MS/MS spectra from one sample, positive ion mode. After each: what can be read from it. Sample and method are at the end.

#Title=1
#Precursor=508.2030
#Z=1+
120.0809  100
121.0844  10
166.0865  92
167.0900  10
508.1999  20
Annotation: Best ion formula, uncertain: C21H34NO13+. Another ion of the same compound would help confirm this. (p = 0.56). Eluted at 0.5 min.
Peaks: 120.0809 = C8H10N+; 166.0865 = C9H12NO2+; 508.1999 = C21H34NO13+ precursor

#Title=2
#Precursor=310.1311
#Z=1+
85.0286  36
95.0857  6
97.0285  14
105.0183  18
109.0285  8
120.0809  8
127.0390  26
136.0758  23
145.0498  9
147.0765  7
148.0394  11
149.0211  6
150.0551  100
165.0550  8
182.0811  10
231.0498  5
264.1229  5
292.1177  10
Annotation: Fragments with one fitting formula: 120.0809 C8H10N+, 105.0183 C3H5O4+, 95.0857 C7H11+, 85.0286 C4H5O2+. Candidate ion formulas, none certain: C12H24NO6S+, score 0.34. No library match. Eluted at 0.6 min.

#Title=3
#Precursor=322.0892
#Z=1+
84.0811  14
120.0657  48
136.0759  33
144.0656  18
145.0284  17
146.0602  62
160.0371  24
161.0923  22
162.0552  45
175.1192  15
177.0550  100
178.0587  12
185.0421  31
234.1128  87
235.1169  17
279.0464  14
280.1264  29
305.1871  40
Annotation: Precursor loses C6H10O5 to 160.0371. Fragments with one fitting formula: 144.0656 C6H10NO3+, 120.0657 C4H10NO3+, 84.0811 C5H10N+. Candidate ion formulas, none certain: C13H17NNaO7+, score 0.08. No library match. Eluted at 0.6 min.

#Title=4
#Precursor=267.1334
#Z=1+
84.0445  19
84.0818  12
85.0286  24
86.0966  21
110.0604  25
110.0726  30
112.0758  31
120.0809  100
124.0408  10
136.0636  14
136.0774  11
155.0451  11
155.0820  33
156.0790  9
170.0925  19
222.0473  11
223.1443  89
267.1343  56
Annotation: Best ion formula, uncertain: C13H19N2O4+. This scan alone may not settle the call. (p = 0.73). Eluted at 0.6 min.
Peaks: 84.0445 = C4H6NO+; 84.0818 = C5H10N+; 85.0286 = C4H5O2+; 86.0966 = C5H12N+; 110.0604 = C6H8NO+; 112.0758 = C6H10NO+; 120.0809 = C8H10N+; 136.0636 = C7H8N2O+•; 155.0451 = C6H7N2O3+; 155.0820 = C7H11N2O2+; 223.1443 = C12H19N2O2+; 267.1343 = C13H19N2O4+ precursor

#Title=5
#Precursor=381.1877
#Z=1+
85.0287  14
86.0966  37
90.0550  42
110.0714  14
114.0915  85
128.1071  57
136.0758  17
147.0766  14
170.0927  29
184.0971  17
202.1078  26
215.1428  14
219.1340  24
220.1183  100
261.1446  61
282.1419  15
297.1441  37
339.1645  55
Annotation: C15H29N2O9+; most likely C15H28N2O9 as [M+H]+. No structure assigned. This scan alone may not settle the call. (p = 0.83). Eluted at 0.6 min.
Peaks: 85.0287 = C4H5O2+; 86.0966 = C5H12N+; 90.0550 = C3H8NO2+; 114.0915 = C6H12NO+; 128.1071 = C7H14NO+; 136.0758 = C8H10NO+; 147.0766 = C5H11N2O3+; 184.0971 = C9H14NO3+; 202.1078 = C9H16NO4+; 219.1340 = C9H19N2O4+; 220.1183 = C9H18NO5+; 261.1446 = C11H21N2O5+; 297.1441 = C14H21N2O5+; 339.1645 = C14H27O9+

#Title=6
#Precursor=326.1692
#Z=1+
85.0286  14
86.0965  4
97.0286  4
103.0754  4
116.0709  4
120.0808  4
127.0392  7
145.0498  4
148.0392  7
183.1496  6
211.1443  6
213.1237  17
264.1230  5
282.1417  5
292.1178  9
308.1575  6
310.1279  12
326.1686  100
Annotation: Fragments with one fitting formula: 127.0392 C6H7O3+, 120.0808 C8H10N+, 116.0709 C5H10NO2+, 97.0286 C5H5O2+, 86.0965 C5H12N+, 85.0286 C4H5O2+. Formula: undetermined. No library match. Eluted at 0.6 min.

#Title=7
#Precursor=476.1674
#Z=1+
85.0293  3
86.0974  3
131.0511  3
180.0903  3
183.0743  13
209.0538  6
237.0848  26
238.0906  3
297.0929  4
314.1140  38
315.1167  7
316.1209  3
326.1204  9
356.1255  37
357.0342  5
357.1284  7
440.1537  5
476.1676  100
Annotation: Precursor loses C6H10O5 to 314.1140. Fragments with one fitting formula: 86.0974 C5H12N+, 85.0293 C4H5O2+. Formula: undetermined. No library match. Eluted at 0.6 min.

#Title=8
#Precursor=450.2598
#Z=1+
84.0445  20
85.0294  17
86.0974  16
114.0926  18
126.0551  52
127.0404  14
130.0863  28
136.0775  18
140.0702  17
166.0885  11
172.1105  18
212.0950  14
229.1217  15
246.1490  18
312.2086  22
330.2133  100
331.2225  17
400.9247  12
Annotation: Fragments with one fitting formula: 86.0974 C5H12N+, 85.0294 C4H5O2+, 84.0445 C4H6NO+. Formula: undetermined. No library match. Eluted at 0.6 min.

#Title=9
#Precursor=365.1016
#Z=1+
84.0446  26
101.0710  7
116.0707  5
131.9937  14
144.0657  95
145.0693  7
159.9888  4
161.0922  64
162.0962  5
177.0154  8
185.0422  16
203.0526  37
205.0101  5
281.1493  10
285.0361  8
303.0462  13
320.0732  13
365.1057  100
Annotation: Fragments with one fitting formula: 161.0922 C6H13N2O3+, 144.0657 C6H10NO3+, 116.0707 C5H10NO2+, 101.0710 C4H9N2O+, 84.0446 C4H6NO+. Formula: undetermined. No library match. Eluted at 0.6 min.

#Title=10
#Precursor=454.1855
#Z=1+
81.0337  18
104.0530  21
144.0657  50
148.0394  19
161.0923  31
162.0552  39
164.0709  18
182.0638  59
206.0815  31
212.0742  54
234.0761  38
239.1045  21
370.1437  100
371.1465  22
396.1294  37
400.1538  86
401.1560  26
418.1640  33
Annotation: Precursor loses 2 H2O to 418.1640, 3 H2O to 400.1538. Fragments with one fitting formula: 161.0923 C6H13N2O3+, 144.0657 C6H10NO3+. Formula: undetermined. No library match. Eluted at 0.7 min.

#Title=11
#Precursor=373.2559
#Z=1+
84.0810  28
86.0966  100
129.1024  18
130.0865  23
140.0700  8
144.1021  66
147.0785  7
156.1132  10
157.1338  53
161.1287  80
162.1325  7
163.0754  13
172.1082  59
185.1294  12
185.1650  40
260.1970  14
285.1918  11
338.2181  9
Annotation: Candidate ion formulas, none certain: C16H33N6O4+, score 0.61. If right, neutral C16H32N6O4, [M+H]+. If C16H33N6O4+: fragment formulas: 338.2181 C16H28N5O3+, 285.1918 C13H25N4O3+, 260.1970 C12H26N3O3+, 185.1650 C10H21N2O+, 185.1294 C9H17N2O2+, 172.1082 C7H14N3O2+, 163.0754 C10H11O2+, 161.1287 C7H17N2O2+, 157.1338 C8H17N2O+, 156.1132 C7H14N3O+, 144.1021 C7H14NO2+, 140.0700 C7H10NO2+, 130.0865 C6H12NO2+, 129.1024 C6H13N2O+, 86.0966 C5H12N+, 84.0810 C5H10N+. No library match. Eluted at 0.7 min.

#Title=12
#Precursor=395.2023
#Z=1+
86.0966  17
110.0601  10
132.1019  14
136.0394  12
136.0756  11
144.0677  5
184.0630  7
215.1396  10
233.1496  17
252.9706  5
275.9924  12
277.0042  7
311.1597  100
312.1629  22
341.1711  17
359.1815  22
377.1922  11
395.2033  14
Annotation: C16H31N2O9+; most likely C16H30N2O9 as [M+H]+. No structure assigned. (p = 0.85). Eluted at 0.7 min.
Peaks: 86.0966 = C5H12N+; 110.0601 = C6H8NO+; 132.1019 = C6H14NO2+; 136.0394 = C7H6NO2+; 136.0756 = C8H10NO+; 215.1396 = C10H19N2O3+; 233.1496 = C10H21N2O4+; 311.1597 = C15H23N2O5+; 341.1711 = C16H25N2O6+; 359.1815 = C16H27N2O7+; 377.1922 = C16H29N2O8+; 395.2033 = C16H31N2O9+ precursor

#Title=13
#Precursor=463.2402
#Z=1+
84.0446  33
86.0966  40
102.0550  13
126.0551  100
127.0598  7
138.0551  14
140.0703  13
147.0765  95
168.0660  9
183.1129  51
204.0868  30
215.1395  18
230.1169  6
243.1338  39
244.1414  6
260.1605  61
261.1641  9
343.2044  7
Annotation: Best ion formula, uncertain: C19H35N4O9+. (p = 0.59). Eluted at 0.7 min.
Peaks: 84.0446 = C4H6NO+; 86.0966 = C5H12N+; 102.0550 = C4H8NO2+; 126.0551 = C6H8NO2+; 138.0551 = C7H8NO2+; 140.0703 = C7H10NO2+; 147.0765 = C5H11N2O3+; 168.0660 = C8H10NO3+; 183.1129 = C9H15N2O2+; 204.0868 = C8H14NO5+; 215.1395 = C10H19N2O3+; 230.1169 = C14H16NO2+; 243.1338 = C11H19N2O4+; 260.1605 = C11H22N3O4+

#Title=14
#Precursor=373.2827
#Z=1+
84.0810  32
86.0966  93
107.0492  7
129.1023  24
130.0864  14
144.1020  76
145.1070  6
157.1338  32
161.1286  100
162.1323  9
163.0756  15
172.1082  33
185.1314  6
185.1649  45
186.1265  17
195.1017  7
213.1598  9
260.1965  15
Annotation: [M+H]+ of C18H36N4O4; a weak lead is leucylisoleucyllysine, CCC(C)C(NC(=O)C(N)CC(C)C)C(=O)NC(CCCCN)C(=O)O or something close to it. Class: Polypeptides. (p = 0.50). Eluted at 0.8 min.
Peaks: 84.0810 = C5H10N+; 86.0966 = C5H12N+; 107.0492 = C7H7O+; 129.1023 = C6H13N2O+; 130.0864 = C6H12NO2+; 144.1020 = C7H14NO2+; 157.1338 = C8H17N2O+; 161.1286 = C7H17N2O2+; 163.0756 = C10H11O2+; 172.1082 = C7H14N3O2+; 185.1649 = C10H21N2O+; 195.1017 = C11H15O3+; 213.1598 = C11H21N2O2+; 260.1965 = C12H26N3O3+

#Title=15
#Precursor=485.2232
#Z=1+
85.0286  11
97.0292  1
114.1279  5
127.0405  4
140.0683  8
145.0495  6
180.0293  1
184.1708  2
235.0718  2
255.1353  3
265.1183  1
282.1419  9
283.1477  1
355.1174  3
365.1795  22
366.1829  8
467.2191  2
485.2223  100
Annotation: Fragments with one fitting formula: 114.1279 C7H16N+, 85.0286 C4H5O2+. Formula: undetermined. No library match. Eluted at 0.8 min.

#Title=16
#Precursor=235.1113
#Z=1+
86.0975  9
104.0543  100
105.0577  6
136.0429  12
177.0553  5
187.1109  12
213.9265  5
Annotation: The ion is C9H19N2O3S+. This scan alone may not settle the call. Eluted at 0.8 min.

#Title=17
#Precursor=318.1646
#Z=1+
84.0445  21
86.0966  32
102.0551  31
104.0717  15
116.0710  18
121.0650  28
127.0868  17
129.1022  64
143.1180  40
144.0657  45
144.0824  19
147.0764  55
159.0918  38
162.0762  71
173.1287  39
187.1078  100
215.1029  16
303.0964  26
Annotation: Fragments with one fitting formula: 159.0918 C10H11N2+, 147.0764 C5H11N2O3+, 144.0657 C6H10NO3+, 121.0650 C8H9O+, 116.0710 C5H10NO2+, 102.0551 C4H8NO2+, 86.0966 C5H12N+, 84.0445 C4H6NO+. Formula: undetermined. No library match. Eluted at 0.8 min.

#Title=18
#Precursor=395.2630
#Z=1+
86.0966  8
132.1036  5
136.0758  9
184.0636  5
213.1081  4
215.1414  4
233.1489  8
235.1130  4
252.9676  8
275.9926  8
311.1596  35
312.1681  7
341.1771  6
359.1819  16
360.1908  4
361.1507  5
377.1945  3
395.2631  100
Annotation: The ion is C18H36N4NaO4+. Another ion of the same compound would help confirm this. Eluted at 0.8 min.

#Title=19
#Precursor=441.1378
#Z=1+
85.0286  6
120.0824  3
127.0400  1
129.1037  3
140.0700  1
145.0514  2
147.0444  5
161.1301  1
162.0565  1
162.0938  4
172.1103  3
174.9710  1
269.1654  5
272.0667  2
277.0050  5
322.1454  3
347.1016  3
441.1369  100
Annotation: Fragments with one fitting formula: 85.0286 C4H5O2+. Formula: undetermined. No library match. Eluted at 0.9 min.

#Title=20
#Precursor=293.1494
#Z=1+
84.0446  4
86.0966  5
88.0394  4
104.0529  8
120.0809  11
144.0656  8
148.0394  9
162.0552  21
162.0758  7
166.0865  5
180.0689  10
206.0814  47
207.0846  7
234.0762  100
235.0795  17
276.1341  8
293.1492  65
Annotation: Best ion formula, uncertain: C15H21N2O4+. (p = 0.56). Eluted at 0.9 min.
Peaks: 84.0446 = C4H6NO+; 86.0966 = C5H12N+; 88.0394 = C3H6NO2+; 120.0809 = C8H10N+; 144.0656 = C6H10NO3+; 148.0394 = C8H6NO2+; 162.0552 = C9H8NO2+; 162.0758 = C6H12NO4+; 166.0865 = C9H12NO2+; 180.0689 = C12H8N2+•; 206.0814 = C11H12NO3+; 234.0762 = C12H12NO4+; 293.1492 = C15H21N2O4+ precursor

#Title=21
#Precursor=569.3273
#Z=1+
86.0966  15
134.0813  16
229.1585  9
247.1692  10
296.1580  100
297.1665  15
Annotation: Best ion formula, uncertain: C24H46N6NaO8+. Another ion of the same compound would help confirm this. (p = 0.51). Eluted at 1.0 min.
Peaks: 86.0966 = C5H12N+; 134.0813 = C5H12NO3+; 229.1585 = C16H21O+; 247.1692 = C16H23O2+

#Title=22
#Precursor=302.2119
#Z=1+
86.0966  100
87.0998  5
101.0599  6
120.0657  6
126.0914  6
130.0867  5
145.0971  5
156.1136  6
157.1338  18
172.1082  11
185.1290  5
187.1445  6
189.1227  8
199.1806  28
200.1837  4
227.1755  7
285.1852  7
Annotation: Fragments with one fitting formula: 130.0867 C6H12NO2+, 86.0966 C5H12N+. Candidate ion formulas, none certain: C19H28NO2+, score 0.42. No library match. Eluted at 1.0 min.

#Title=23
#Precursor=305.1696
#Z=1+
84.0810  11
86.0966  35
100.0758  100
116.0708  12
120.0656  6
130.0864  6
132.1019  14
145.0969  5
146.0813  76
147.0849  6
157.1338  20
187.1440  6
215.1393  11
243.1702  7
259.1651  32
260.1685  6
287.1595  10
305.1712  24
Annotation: C13H25N2O6+; most likely C13H24N2O6 as [M+H]+. No structure assigned. (p = 0.78). Eluted at 1.0 min.
Peaks: 84.0810 = C5H10N+; 86.0966 = C5H12N+; 100.0758 = C5H10NO+; 116.0708 = C5H10NO2+; 120.0656 = C4H10NO3+; 130.0864 = C6H12NO2+; 132.1019 = C6H14NO2+; 145.0969 = C6H13N2O2+; 146.0813 = C6H12NO3+; 157.1338 = C8H17N2O+; 187.1440 = C9H19N2O2+; 215.1393 = C10H19N2O3+; 243.1702 = C12H23N2O3+; 259.1651 = C12H23N2O4+; 287.1595 = C13H23N2O5+; 305.1712 = C13H25N2O6+ precursor

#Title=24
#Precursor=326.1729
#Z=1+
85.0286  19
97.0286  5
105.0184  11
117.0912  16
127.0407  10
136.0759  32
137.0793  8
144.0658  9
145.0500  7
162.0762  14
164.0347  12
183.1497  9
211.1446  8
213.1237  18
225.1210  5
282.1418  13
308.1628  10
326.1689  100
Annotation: Precursor loses H2O to 308.1628. Fragments with one fitting formula: 144.0658 C6H10NO3+, 105.0184 C3H5O4+, 85.0286 C4H5O2+. Formula: undetermined. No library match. Eluted at 1.0 min.

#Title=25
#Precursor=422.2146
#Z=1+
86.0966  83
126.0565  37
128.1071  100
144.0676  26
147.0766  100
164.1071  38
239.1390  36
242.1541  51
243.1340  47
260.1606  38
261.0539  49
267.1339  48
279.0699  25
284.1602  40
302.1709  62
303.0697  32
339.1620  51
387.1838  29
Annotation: C17H32N3O9+; most likely C17H31N3O9 as [M+H]+. No structure assigned. This scan alone may not settle the call. (p = 0.74). Eluted at 1.1 min.
Peaks: 86.0966 = C5H12N+; 128.1071 = C7H14NO+; 144.0676 = C9H8N2+•; 147.0766 = C5H11N2O3+; 164.1071 = C10H14NO+; 239.1390 = C12H19N2O3+; 242.1541 = C16H20NO+; 243.1340 = C11H19N2O4+; 260.1606 = C11H22N3O4+; 284.1602 = C13H22N3O4+; 302.1709 = C13H24N3O5+

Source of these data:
Species: Zea mays with Bacillus subtilis
MS platform: Q-Exactive
Preparation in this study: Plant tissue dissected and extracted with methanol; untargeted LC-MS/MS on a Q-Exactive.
Treatment: Bacillus subtilis inoculation
Material: corn plant tissue
Extract: methanol
Project: Corn-Bacillus Interaction V
Keywords: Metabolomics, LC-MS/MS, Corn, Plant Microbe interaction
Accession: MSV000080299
